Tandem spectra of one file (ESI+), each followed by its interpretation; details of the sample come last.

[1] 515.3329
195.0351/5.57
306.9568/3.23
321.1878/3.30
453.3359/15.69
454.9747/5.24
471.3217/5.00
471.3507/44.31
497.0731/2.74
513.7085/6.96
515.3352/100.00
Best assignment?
Tentative composition C29H48NaO6+. A better scan would help confirm this. It comes off at 3.5 min.

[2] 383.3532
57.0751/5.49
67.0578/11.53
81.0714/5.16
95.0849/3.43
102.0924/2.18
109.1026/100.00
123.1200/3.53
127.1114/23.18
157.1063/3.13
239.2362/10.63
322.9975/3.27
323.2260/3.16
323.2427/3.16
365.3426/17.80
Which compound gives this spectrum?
Mass differences fit H2O to 365.3426. Ranked ion formulas (unconfirmed): C24H47O3+, score 0.95. If right, neutral C24H46O3, [M+H]+. Under C24H47O3+: fragment formulas: 365.3426 C24H45O2+, 239.2362 C16H31O+, 127.1114 C8H15O+, 109.1026 C8H13+. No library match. It comes off at 3.7 min.

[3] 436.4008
89.0596/8.60
89.0716/7.37
113.1324/4.16 (C8H17+)
116.9708/4.22
127.1134/4.40
149.0232/27.81
167.0377/5.05
195.0331/23.65
195.1154/5.46
242.1047/9.12
353.2155/11.01
376.0286/7.57
419.3745/100.00 (C24H51O5+ loss of NH3)
436.4012/6.80 (C24H54NO5+ precursor)
What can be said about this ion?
Likely formula C24H50O5 ([M+NH4]+, ion C24H54NO5+). A better scan would help confirm this. (p = 0.91). It comes off at 3.7 min.
Chance of each structure for C24H50O5 [M+NH4]+: 2-[2-[2-(2-hexadecoxyethoxy)ethoxy]ethoxy]ethanol, CCCCCCCCCCCCCCCCOCCOCCOCCOCCO: 42%; not listed: 58%

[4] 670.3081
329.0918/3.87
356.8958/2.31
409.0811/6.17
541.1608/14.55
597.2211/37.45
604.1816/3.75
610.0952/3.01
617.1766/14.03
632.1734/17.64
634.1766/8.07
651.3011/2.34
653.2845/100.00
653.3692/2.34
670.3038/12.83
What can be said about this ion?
Mass differences fit NH3 to 653.2845. Formula: undetermined. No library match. It comes off at 3.8 min.

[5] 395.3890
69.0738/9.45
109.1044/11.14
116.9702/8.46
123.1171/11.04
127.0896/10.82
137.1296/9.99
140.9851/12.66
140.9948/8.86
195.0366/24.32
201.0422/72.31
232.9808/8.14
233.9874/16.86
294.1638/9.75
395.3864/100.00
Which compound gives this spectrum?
Fragments with one fitting formula: 123.1171 C9H15+. Formula: undetermined. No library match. It comes off at 3.8 min.

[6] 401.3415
95.0890/1.11
145.1039/1.52
149.0967/1.33 (C10H13O+)
159.1165/1.26 (C12H15+)
175.1120/1.37 (C12H15O+)
177.1293/2.85
257.1887/1.29
287.2714/1.14
289.0703/1.63
341.0980/3.45
341.2927/1.53
365.3240/4.74
383.3332/16.42 (C27H43O+ loss of H2O)
401.3422/100.00 (C27H45O2+ precursor)
What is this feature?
Likely formula C27H44O2 ([M+H]+, ion C27H45O2+). Class: Steroids and steroid derivatives. A better scan would help confirm this. (p = 0.80). It comes off at 3.8 min.
Chance of each structure for C27H44O2 [M+H]+: alfacalcidol, C=C1C(=CC=C2CCCC3(C)C2CCC3C(C)CCCC(C)C)CC(O)CC1O: 29%; cholesta-5,7-dien-3beta,25-diol, CC(CCCC(C)(C)O)C1CCC2C3=CC=C4CC(O)CCC4(C)C3CCC21C: 5%; cholesta-5,7-dien-3beta,24S-diol, CC(C)C(O)CCC(C)C1CCC2C3=CC=C4CC(O)CCC4(C)C3CCC21C: 4%; not listed: 62%

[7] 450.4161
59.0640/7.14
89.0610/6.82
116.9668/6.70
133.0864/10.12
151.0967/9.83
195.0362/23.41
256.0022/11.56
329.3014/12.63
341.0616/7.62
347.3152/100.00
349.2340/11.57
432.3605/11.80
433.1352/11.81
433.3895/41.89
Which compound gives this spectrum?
Mass differences fit NH3 to 433.3895. Fragments with one fitting formula: 89.0610 C4H9O2+. Formula: undetermined. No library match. It comes off at 3.8 min.

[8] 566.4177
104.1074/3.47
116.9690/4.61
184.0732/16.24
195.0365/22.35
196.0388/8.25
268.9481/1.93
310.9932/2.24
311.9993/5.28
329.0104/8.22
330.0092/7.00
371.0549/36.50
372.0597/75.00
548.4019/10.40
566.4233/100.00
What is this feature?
Tentative composition C29H61NO7P+. It comes off at 3.9 min.

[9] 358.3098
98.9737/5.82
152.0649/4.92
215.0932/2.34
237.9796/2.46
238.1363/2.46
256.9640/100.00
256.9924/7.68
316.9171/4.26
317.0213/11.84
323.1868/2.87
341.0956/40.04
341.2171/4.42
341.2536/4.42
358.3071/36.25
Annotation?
Composition C22H41NNaO+; not identified further. This ion alone may not settle the call. Much of the strong signal is not assigned to this ion. It comes off at 3.9 min.

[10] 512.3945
113.0598/11.95 (C6H9O2+)
155.0691/11.79
335.3266/7.59
361.3115/8.62 (C24H41O2+)
379.3638/26.88
389.3360/7.78
421.3700/53.86 (C27H49O3+ loss of C2H5NO3)
421.3875/24.29
431.3396/8.19 (C24H47O6+ loss of C5H7N)
449.3595/24.24
467.3765/25.59 (C28H51O5+ loss of CH3NO)
477.3618/37.48 (C29H49O5+ loss of H2O + NH3)
495.3707/79.00 (C29H51O6+ loss of NH3)
512.3959/100.00 (C29H54NO6+ precursor)
What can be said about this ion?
Tentative composition C29H54NO6+. (p = 0.52). It comes off at 3.9 min.

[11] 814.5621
184.0733/15.49 (C5H15NO4P+)
620.1927/0.66
674.4403/1.16 (C35H65NO9P+)
714.4714/1.86 (C38H69NO9P+)
796.5507/10.63 (C44H79NO9P+ loss of H2O)
811.9814/1.06
814.5609/100.00 (C44H81NO10P+ precursor)
Which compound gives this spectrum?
Likely formula C44H80NO10P ([M+H]+, ion C44H81NO10P+). (p = 0.80). It comes off at 3.9 min.

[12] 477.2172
147.0222/16.48
159.0222/4.28
165.0298/8.73
183.0392/6.13
195.0355/18.98
229.0058/43.99
379.1046/6.62
398.9622/4.52
416.9492/2.31
417.1568/11.57
435.1698/100.00 (C19H33O7P2+ loss of C3H6)
458.9896/2.43
477.2178/50.73 (C22H39O7P2+ precursor)
Identity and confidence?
Tentative composition C22H39O7P2+. (p = 0.74). It comes off at 4.0 min.

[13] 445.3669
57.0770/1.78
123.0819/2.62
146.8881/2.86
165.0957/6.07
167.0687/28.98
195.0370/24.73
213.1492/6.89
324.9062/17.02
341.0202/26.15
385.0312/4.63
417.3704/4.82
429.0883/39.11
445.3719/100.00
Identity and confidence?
Composition C29H49O3+; not identified further. A better scan would help confirm this. It comes off at 4.0 min.

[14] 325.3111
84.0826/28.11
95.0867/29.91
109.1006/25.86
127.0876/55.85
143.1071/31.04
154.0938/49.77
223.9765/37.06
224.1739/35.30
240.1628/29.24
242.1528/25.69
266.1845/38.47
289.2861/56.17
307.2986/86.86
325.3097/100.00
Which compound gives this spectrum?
Fragments with one fitting formula: 95.0867 C7H11+. Formula: undetermined. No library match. It comes off at 4.1 min.

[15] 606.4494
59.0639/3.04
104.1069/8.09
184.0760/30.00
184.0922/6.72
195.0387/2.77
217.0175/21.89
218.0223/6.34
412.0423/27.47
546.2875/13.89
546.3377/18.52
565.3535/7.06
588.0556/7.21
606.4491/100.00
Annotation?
Probably PC O-24:1, C32H64NO7P, as [M+H]+. It comes off at 4.1 min.

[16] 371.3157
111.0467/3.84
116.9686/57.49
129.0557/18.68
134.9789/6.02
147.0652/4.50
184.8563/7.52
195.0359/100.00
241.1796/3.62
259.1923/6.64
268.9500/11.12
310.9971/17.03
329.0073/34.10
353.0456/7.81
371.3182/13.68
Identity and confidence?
Composition C22H43O4+; not identified further. A better scan would help confirm this. Much of the strong signal is not assigned to this ion. It comes off at 4.2 min.

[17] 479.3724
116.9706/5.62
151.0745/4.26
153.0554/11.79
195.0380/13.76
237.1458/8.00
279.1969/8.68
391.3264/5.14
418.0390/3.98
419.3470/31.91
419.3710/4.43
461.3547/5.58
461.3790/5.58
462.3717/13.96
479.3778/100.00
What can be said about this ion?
Tentative composition C29H51O5+. A better scan would help confirm this. It comes off at 4.2 min.

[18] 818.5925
184.0735/16.32 (C5H15NO4P+)
678.4615/0.53
758.5132/1.45
770.3486/1.26
800.5851/26.44 (C44H83NO9P+ loss of H2O)
818.5919/100.00 (C44H85NO10P+ precursor)
Best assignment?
Likely formula C44H84NO10P ([M+H]+, ion C44H85NO10P+). Class: Glycerophospholipids. (p = 0.80). It comes off at 4.2 min.

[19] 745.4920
163.1121/4.26 (C11H15O+)
203.1430/1.61
219.1745/100.00 (C15H23O+)
672.4012/3.26
728.4659/15.09 (C44H62N3O6+ loss of NH3)
745.4903/95.46 (C44H65N4O6+ precursor)
Which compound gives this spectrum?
[M+NH4]+ of C44H61N3O6; best candidate, uncertain: CC(C)(C)c1cc(Cn2c(=O)n(Cc3cc(C(C)(C)C)c(O)c(C(C)(C)C)c3)c(=O)n(Cc3cc(C(C)(C)C)c(O)c(C(C)(C)C)c3)c2=O)ccc1O. (p = 0.67). It comes off at 4.3 min.
Chance of each structure for C44H61N3O6 [M+NH4]+: CC(C)(C)c1cc(Cn2c(=O)n(Cc3cc(C(C)(C)C)c(O)c(C(C)(C)C)c3)c(=O)n(Cc3cc(C(C)(C)C)c(O)c(C(C)(C)C)c3)c2=O)ccc1O: 67%; not listed: 33%

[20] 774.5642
184.0735/23.36 (C5H15NO4P+)
185.0758/1.48
186.0773/0.76
615.5051/0.87
756.5576/63.28 (C42H79NO8P+ loss of H2O)
772.1252/1.49
774.5640/100.00 (C42H81NO9P+ precursor)
Annotation?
A weak lead: PS O-36:2, C42H80NO9P, [M+H]+. (p = 0.56). It comes off at 4.4 min.

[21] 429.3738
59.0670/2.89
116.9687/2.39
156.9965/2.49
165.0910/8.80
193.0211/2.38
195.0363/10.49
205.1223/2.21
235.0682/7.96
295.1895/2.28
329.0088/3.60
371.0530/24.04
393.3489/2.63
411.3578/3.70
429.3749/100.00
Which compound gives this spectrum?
Tentative composition C29H49O2+. A better scan would help confirm this. It comes off at 4.4 min.

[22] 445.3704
151.0767/8.02 (C9H11O2+)
165.0916/28.42 (C10H13O2+)
167.0714/7.05 (C9H11O3+)
177.0923/7.39 (C11H13O2+)
191.1060/6.46 (C12H15O2+)
195.0345/6.26
203.1059/13.75 (C13H15O2+)
205.1208/13.39
217.1261/6.89
341.0235/7.92
415.3577/7.15 (C28H47O2+ loss of CH2O)
427.3601/21.35 (C29H47O2+ loss of H2O)
428.3667/100.00 (C29H48O2+•)
445.3700/74.02 (C29H49O3+ precursor)
What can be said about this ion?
Tentative composition C29H49O3+. (p = 0.78). It comes off at 4.5 min.

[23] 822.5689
184.0729/18.81 (C5H15NO4P+)
523.4702/0.89
576.5156/0.73
577.5135/1.39
639.4835/0.59
639.5192/0.59
763.5048/1.08
804.5574/53.42 (C46H79NO8P+ loss of H2O)
819.9755/1.00
820.0035/0.58
822.5650/100.00 (C46H81NO9P+ precursor)
Which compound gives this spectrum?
Probably PC 38:6;O, C46H80NO9P, as [M+H]+. (p = 0.82). It comes off at 4.5 min.

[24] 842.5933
184.0730/16.64 (C5H15NO4P+)
824.5798/24.27 (C46H83NO9P+ loss of H2O)
839.9216/0.50
842.5931/100.00 (C46H85NO10P+ precursor)
Best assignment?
A weak lead: PC O-38:5;O3, C46H84NO10P, [M+H]+. (p = 0.59). It comes off at 4.5 min.

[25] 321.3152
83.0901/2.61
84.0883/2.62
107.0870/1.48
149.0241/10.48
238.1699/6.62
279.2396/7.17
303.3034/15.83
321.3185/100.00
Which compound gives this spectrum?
Composition C22H41O+; not identified further. A better scan would help confirm this. It comes off at 4.5 min.

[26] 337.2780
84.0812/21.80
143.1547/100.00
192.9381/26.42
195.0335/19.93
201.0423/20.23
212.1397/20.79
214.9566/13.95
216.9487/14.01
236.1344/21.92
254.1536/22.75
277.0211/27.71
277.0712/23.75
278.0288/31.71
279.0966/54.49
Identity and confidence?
Fragments with one fitting formula: 84.0812 C5H10N+. Often a marker: 84.0812 (lysine or pipecolate immonium); isomers are possible. Formula: undetermined. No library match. It comes off at 4.5 min.

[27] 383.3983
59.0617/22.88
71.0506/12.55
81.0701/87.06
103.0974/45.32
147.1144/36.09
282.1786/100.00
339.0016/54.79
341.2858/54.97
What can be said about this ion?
Fragments with one fitting formula: 103.0974 C3H11N4+, 81.0701 C6H9+, 59.0617 C2H7N2+. Formula: undetermined. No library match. It comes off at 4.5 min.

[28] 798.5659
184.0728/15.36 (C5H15NO4P+)
185.0747/0.72
738.4490/0.52
739.4498/0.53
780.5523/27.12 (C44H79NO8P+ loss of H2O)
796.0279/0.68
798.5642/100.00 (C44H81NO9P+ precursor)
Which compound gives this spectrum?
Likely formula C44H80NO9P ([M+H]+, ion C44H81NO9P+). Class: Glycerophospholipids. (p = 0.76). It comes off at 4.6 min.

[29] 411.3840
57.0724/1.68
67.0571/6.68
69.0721/1.60
81.0725/3.30
109.1019/79.15 (C8H13+)
127.1122/19.21 (C8H15O+)
149.0247/2.27
217.0179/100.00
267.2680/6.00 (C18H35O+)
293.0131/1.48
351.2519/3.48
393.3733/15.97 (C26H49O2+ loss of H2O)
394.2239/1.50
411.3843/80.81 (C26H51O3+ precursor)
What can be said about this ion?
Tentative composition C26H51O3+. (p = 0.58). It comes off at 4.6 min.

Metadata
Study organism: Homo sapiens/Rattus norvegicus
Run details: method: QTOF positive mode
Title: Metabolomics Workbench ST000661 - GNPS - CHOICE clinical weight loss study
